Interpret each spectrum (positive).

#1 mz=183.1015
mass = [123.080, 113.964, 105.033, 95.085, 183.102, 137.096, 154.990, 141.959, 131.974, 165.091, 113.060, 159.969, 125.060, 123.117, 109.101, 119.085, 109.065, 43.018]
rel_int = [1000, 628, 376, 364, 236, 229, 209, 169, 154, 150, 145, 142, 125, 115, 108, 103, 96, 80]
Precursor loses H2O to 165.091, CH2O2 + H2O to 119.085, C2H2O3 to 109.101. Ion C10H15O3+, likely [M+H]+ of C10H14O3; structure open. Retention 9.0 min.

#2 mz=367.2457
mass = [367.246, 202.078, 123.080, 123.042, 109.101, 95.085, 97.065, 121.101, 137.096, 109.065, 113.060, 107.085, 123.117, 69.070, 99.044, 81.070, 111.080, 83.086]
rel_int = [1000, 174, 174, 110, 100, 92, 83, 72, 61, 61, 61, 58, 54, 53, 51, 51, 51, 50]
Ion formula C19H36NaO5+; adduct and structure open. Class: Fatty Acyls. This ion alone may not settle the call. Retention 8.9 min.

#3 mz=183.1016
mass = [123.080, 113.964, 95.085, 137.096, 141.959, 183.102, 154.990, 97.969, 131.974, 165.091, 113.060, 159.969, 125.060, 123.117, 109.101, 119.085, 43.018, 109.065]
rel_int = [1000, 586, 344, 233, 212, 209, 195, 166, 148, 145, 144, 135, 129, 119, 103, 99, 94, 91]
Precursor loses H2O to 165.091, C2H2O3 to 109.101. Fragment formulas: 165.091 C10H13O2+, 113.060 C6H9O2+, 95.085 C7H11+. Ion C10H15O3+, likely [M+H]+ of C10H14O3; structure open. Retention 8.9 min.

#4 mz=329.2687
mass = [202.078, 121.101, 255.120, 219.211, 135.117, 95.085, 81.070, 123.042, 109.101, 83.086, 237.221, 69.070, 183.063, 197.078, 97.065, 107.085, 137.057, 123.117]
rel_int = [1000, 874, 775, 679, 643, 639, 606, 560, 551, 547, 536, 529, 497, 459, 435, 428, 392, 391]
Ion formula C19H37O4+; adduct and structure open. Class: Glycerolipids. Retention 9.6 min.

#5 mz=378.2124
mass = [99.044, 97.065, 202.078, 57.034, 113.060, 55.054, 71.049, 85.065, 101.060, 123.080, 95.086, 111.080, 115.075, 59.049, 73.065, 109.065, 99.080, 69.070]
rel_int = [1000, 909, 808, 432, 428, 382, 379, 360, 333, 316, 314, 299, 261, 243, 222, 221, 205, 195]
Fragment formulas: 113.060 C6H9O2+, 99.044 C5H7O2+, 97.065 C6H9O+, 71.049 C4H7O+, 57.034 C3H5O+, 55.054 C4H7+. Ion C17H32NO8+, likely [M+NH4]+ of C17H28O8; structure open. Retention 9.2 min.
Possible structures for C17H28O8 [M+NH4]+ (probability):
- C(OCC(COCC1CO1)(COCC1CO1)COCC1CO1)C1CO1: 0.13
- none of these: 0.87

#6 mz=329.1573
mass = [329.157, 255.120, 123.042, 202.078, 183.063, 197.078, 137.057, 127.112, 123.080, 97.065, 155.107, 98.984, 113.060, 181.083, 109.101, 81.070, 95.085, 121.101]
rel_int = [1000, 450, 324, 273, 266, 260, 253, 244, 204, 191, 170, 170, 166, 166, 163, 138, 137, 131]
Peaks explained: 255.120 C11H20NaO5+, 197.078 C8H14NaO4+, 183.063 C7H12NaO4+, 137.057 C6H10NaO2+, 127.112 C8H15O+, 123.042 C5H8NaO2+. Ion C14H26NaO7+, likely [M+Na]+ of C14H26O7; structure open. Retention 8.8 min.

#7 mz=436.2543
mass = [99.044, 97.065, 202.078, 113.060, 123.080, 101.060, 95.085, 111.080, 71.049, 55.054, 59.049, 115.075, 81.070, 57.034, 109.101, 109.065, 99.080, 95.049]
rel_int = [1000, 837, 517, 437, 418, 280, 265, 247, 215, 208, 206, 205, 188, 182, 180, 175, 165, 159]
Ion C20H38NO9+, likely [M+NH4]+ of C20H34O9; structure open. Retention 9.0 min.

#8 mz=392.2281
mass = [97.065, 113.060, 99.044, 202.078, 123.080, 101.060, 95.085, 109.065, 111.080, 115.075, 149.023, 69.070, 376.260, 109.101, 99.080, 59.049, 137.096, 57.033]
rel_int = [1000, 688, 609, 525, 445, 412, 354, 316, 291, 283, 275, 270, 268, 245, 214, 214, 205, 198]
Ion C18H34NO8+, likely [M+NH4]+ of C18H30O8; structure open. Retention 8.7 min.

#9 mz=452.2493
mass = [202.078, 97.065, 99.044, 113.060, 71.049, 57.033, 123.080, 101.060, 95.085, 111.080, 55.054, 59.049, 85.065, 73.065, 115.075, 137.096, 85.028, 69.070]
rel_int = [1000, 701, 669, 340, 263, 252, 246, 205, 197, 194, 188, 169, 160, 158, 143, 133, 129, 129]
Ion formula probably C20H38NO10+. This scan alone may not settle the call. Retention 8.9 min.

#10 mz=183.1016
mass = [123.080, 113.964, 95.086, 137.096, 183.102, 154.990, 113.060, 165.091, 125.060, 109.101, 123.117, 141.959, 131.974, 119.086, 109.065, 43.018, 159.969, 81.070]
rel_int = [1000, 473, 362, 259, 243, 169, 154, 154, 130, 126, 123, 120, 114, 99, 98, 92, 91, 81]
Precursor loses H2O to 165.091, C2H2O3 to 109.101. Assigned ions: 113.060 C6H9O2+, 95.086 C7H11+. Ion C10H15O3+, likely [M+H]+ of C10H14O3; structure open. Retention 9.5 min.

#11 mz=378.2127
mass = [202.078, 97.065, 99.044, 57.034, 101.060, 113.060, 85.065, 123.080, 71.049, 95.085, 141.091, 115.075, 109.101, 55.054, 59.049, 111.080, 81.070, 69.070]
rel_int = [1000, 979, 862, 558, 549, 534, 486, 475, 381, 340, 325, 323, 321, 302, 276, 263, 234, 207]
Main product ions: 101.060 C5H9O2+, 99.044 C5H7O2+, 97.065 C6H9O+, 57.034 C3H5O+. Ion C17H32NO8+, likely [M+NH4]+ of C17H28O8; structure open. Retention 9.4 min.
Possible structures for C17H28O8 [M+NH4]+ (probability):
- C(OCC(COCC1CO1)(COCC1CO1)COCC1CO1)C1CO1: 0.13
- none of these: 0.87

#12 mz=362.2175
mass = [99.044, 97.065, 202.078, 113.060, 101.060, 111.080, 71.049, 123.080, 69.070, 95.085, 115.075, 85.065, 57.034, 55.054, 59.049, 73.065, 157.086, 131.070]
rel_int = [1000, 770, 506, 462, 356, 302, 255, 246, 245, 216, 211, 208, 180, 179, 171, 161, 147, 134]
Ion formula probably C17H32NO7+. Retention 8.8 min.
Possible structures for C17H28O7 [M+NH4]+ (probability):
- Monic acid A, CC(=CC(=O)O)CC1OCC(CC2OC2C(C)C(C)O)C(O)C1O: 0.15
- CC(=CC(=O)O)C(O)C1OCC(CC=CC(C)C(C)O)C(O)C1O: 0.05
- none of these: 0.80

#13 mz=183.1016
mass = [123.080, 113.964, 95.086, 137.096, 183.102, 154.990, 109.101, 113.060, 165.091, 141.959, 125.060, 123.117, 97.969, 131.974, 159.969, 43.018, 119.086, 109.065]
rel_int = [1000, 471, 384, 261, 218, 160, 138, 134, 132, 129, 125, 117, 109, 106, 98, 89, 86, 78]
Precursor loses H2O to 165.091, C2H2O3 to 109.101. Peaks explained: 165.091 C10H13O2+, 125.060 C7H9O2+, 113.060 C6H9O2+, 109.101 C8H13+, 95.086 C7H11+, 43.018 C2H3O+. Ion C10H15O3+, likely [M+H]+ of C10H14O3; structure open. Retention 9.4 min.

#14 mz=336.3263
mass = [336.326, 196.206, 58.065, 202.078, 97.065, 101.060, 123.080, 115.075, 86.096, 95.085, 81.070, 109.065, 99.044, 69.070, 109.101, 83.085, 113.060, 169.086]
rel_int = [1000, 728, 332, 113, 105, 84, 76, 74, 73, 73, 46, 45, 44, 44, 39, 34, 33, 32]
Low-mass fragments fit 101.060 C5H9O2+, 97.065 C6H9O+, 58.065 C3H8N+. Ranked ion formulas (unconfirmed): C22H42NO+ (74% of fragment height). Retention 9.2 min.

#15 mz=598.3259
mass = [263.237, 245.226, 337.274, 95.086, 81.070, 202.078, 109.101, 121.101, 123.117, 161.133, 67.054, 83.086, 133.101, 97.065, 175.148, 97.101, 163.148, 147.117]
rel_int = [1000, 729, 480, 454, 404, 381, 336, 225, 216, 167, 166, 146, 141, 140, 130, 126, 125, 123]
A weak lead: SQMG 18:2, C27H48O11S, [M+NH4]+. Retention 9.6 min.

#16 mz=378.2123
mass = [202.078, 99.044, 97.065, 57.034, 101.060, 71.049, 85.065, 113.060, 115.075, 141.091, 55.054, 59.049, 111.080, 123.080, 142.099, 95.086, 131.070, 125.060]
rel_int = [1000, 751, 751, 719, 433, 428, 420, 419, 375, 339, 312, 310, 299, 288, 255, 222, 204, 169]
Assigned ions: 101.060 C5H9O2+, 99.044 C5H7O2+, 97.065 C6H9O+, 85.065 C5H9O+, 71.049 C4H7O+, 57.034 C3H5O+. Ion C17H32NO8+, likely [M+NH4]+ of C17H28O8; structure open. Retention 9.0 min.
Possible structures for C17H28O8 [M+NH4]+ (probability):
- C(OCC(COCC1CO1)(COCC1CO1)COCC1CO1)C1CO1: 0.13
- none of these: 0.87

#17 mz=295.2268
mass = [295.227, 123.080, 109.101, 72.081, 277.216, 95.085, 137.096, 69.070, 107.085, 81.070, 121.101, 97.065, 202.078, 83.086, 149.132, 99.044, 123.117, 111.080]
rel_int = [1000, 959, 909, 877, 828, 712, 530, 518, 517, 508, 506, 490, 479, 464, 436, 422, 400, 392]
Precursor loses H2O to 277.216. Low-mass fragments fit 109.101 C8H13+, 95.085 C7H11+, 72.081 C4H10N+. Retention 9.2 min.

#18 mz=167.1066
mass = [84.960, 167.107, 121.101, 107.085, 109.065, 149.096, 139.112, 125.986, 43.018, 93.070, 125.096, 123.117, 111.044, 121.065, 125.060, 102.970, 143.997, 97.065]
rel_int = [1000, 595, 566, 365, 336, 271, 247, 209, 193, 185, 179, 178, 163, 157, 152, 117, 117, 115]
Precursor loses H2O to 149.096, CO to 139.112, C4H8 to 111.044, C2H4O2 to 107.085. Ion formula C10H15O2+; adduct and structure open. Retention 8.8 min.

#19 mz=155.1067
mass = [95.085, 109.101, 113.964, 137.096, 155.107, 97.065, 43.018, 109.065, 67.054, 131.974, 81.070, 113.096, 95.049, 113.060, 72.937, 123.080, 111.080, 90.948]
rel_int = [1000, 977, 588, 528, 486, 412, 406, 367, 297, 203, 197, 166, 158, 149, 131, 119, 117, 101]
Precursor loses C2H2O to 113.096, CH2O2 to 109.101, C2H6O to 109.065, C2H4O2 to 95.085. Assigned ions: 109.101 C8H13+, 97.065 C6H9O+, 95.085 C7H11+. Ion C9H15O2+, likely [M+H]+ of C9H14O2; structure open. Retention 9.4 min.

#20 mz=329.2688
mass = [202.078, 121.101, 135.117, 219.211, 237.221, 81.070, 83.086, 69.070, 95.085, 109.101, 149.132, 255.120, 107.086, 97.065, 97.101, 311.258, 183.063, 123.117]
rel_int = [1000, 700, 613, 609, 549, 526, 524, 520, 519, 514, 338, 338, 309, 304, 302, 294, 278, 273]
Precursor loses H2O to 311.258. Ion formula C19H37O4+; adduct and structure open. Class: Glycerolipids. Retention 9.3 min.

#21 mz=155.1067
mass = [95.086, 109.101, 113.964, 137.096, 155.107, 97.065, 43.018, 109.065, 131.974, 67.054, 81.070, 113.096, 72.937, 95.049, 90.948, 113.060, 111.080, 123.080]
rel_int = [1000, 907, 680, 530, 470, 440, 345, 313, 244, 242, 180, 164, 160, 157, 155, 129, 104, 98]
Precursor loses C2H2O to 113.096, CH2O2 to 109.101, C2H6O to 109.065, C2H4O2 to 95.086. Fragment formulas: 109.101 C8H13+, 97.065 C6H9O+, 95.086 C7H11+, 43.018 C2H3O+. Ion C9H15O2+, likely [M+H]+ of C9H14O2; structure open. Retention 9.2 min.

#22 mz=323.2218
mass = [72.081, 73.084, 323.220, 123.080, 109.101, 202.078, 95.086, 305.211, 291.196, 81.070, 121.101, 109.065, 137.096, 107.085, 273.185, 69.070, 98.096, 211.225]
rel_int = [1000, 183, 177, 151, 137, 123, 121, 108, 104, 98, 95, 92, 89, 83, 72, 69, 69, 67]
Precursor loses H2O to 305.211, CH4O to 291.196. Fragments: 305.211 C19H29O3+, 291.196 C18H27O3+, 109.101 C8H13+, 95.086 C7H11+. Ion formula probably C19H31O4+. Retention 9.1 min.

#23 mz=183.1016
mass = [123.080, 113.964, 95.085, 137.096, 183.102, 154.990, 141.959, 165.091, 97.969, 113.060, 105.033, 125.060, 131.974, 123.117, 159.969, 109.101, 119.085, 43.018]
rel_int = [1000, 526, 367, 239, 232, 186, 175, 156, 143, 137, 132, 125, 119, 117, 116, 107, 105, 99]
Precursor loses H2O to 165.091, CH2O2 + H2O to 119.085, C2H2O3 to 109.101. Ion C10H15O3+, likely [M+H]+ of C10H14O3; structure open. Retention 9.1 min.

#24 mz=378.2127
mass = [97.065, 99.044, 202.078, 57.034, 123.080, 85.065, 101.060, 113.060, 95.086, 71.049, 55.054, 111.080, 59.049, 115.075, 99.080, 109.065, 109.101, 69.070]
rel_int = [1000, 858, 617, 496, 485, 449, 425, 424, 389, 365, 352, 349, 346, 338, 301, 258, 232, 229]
Ion C17H32NO8+, likely [M+NH4]+ of C17H28O8; structure open. Retention 9.5 min.
Possible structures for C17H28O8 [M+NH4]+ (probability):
- C(OCC(COCC1CO1)(COCC1CO1)COCC1CO1)C1CO1: 0.13
- none of these: 0.87

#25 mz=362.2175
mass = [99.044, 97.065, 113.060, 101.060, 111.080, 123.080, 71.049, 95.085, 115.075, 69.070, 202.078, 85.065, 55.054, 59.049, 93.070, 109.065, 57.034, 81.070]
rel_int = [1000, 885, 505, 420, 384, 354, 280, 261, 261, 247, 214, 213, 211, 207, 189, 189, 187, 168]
Ion formula probably C17H32NO7+. Retention 8.9 min.
Possible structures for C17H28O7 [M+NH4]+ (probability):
- Monic acid A, CC(=CC(=O)O)CC1OCC(CC2OC2C(C)C(C)O)C(O)C1O: 0.29
- CC(=CC(=O)O)C(O)C1OCC(CC=CC(C)C(C)O)C(O)C1O: 0.03
- none of these: 0.68

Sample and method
Source given for the study: environmental samples
Extract: PPL solid-phase extraction
Method: laboratory 19
Material: algae extract
Project: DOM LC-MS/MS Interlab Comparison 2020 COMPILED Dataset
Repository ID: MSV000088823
